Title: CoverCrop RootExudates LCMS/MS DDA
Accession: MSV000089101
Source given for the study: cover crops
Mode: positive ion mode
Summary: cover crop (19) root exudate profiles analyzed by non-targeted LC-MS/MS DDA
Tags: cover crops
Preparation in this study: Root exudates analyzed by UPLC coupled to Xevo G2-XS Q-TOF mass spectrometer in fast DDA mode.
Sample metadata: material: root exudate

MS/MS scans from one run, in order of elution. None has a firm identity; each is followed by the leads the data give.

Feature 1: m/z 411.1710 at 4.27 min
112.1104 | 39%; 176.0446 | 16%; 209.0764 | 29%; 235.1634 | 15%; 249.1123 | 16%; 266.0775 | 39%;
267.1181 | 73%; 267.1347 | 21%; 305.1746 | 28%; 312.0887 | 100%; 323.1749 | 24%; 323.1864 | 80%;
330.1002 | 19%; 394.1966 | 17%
Best ion formula, uncertain: C17H32ClN2O5S+. Estimated probability 0.69.
Assigned peaks: 323.1749: C14H28ClN2O4+ loss of C3H4OS | 267.1181: C12H24ClO2S+ loss of C5H8N2O3 | 235.1634: C10H23N2O4+ loss of C7H9ClOS
Structure candidates for C17H31ClN2O5S [M+H]+, most likely first: Pirlimycin, CCC1CCNC(C(=O)NC(C(C)Cl)C2OC(SC)C(O)C(O)C2O)C1: 46% | none of these: 54%

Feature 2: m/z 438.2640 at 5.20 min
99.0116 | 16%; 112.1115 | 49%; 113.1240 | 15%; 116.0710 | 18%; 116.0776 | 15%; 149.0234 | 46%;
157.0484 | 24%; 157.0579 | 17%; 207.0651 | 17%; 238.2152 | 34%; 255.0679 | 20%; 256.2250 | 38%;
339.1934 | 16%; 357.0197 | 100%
Best ion formula, uncertain: C27H36NO4+. The call may need more than this one scan. Estimated probability 0.54.
Assigned peaks: 339.1934: C22H27O3+ loss of C5H9NO | 256.2250: C15H30NO2+ loss of C12H6O2 | 238.2152: C15H28NO+ | 207.0651: C11H11O4+ | 157.0484: C7H9O4+ | 149.0234: C8H5O3+ | 116.0710: C5H10NO2+ | 112.1115: C7H14N+

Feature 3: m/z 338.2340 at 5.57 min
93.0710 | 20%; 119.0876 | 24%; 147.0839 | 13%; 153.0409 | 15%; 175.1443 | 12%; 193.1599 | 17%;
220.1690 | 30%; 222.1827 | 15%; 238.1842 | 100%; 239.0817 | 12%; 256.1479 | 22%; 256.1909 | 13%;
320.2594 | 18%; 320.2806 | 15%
Best ion formula, uncertain: C19H32NO4+.

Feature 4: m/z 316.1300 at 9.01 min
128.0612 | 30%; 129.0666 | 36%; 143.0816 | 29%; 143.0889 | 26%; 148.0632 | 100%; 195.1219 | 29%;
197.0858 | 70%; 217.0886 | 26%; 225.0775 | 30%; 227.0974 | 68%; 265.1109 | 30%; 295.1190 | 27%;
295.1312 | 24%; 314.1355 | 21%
Best ion formula, uncertain: C16H18N3O4+. Much of the strong signal is not assigned to this ion.

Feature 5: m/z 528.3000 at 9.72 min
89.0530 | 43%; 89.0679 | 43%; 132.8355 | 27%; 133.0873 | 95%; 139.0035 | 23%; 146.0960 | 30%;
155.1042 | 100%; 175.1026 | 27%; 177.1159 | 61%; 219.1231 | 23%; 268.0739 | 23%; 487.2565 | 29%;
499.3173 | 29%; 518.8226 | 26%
Best ion formula, uncertain: C27H46NO7S+. The call may need more than this one scan. Estimated probability 0.52.
Assigned peaks: 219.1231: C10H19O5+ | 146.0960: C10H12N+

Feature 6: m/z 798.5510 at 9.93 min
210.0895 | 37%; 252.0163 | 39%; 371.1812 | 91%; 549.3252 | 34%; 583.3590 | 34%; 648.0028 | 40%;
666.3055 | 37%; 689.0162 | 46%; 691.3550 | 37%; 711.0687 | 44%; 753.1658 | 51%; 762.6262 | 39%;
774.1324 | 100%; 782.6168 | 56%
Best ion formula, uncertain: C40H78NO14+. What was isolated is the M+2 isotope of that ion.

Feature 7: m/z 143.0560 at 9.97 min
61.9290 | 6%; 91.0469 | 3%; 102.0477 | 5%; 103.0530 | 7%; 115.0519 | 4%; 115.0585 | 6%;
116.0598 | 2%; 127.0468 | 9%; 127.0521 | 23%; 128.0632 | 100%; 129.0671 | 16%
Best ion formula, uncertain: C4H7N4O2+. Much of the strong signal is not assigned to this ion.

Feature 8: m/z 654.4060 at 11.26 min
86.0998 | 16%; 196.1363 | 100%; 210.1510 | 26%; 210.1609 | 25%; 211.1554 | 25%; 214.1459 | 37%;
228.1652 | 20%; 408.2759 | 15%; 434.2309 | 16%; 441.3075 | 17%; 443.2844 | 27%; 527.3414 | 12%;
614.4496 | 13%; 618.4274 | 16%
Best ion formula, uncertain: C32H56N5O9+. Much of the strong signal is not assigned to this ion.
